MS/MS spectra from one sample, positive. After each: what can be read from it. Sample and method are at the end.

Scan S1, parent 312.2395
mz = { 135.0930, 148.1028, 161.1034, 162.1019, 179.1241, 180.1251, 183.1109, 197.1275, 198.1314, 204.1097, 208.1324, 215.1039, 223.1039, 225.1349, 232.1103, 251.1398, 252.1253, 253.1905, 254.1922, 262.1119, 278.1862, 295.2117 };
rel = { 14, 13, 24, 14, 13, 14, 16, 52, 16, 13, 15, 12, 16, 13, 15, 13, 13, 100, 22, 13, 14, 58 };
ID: Precursor loses NH3 to 295.2117. No confident formula. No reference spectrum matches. tR 2.9 min.

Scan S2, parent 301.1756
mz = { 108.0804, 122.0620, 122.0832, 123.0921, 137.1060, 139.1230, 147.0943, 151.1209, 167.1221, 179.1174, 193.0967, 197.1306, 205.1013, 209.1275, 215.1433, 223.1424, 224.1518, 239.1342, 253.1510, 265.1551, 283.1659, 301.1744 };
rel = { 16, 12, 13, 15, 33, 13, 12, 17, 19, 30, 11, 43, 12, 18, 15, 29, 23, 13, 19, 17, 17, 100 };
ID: Precursor loses H2O to 283.1659, 2 H2O to 265.1551, C6H10O5 to 139.1230. Small ions: 139.1230 C8H15N2+, 123.0921 C7H11N2+, 108.0804 C7H10N+. No confident formula. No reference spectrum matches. tR 2.9 min.

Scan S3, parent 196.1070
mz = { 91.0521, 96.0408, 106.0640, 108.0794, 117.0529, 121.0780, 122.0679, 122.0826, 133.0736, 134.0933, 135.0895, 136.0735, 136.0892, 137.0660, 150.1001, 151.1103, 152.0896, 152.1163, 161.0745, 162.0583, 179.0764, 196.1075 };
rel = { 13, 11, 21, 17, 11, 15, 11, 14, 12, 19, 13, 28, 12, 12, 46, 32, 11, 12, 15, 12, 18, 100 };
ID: Composition C9H14N3O2+; not identified further. This scan alone may not settle the call. tR 3.1 min.

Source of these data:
Organism: Solanum tuberosum
Acquired on: maXis Impact
Flesh color: Purple
Material: potato tuber
Strain: All Blue
Treatment: Chips
Method: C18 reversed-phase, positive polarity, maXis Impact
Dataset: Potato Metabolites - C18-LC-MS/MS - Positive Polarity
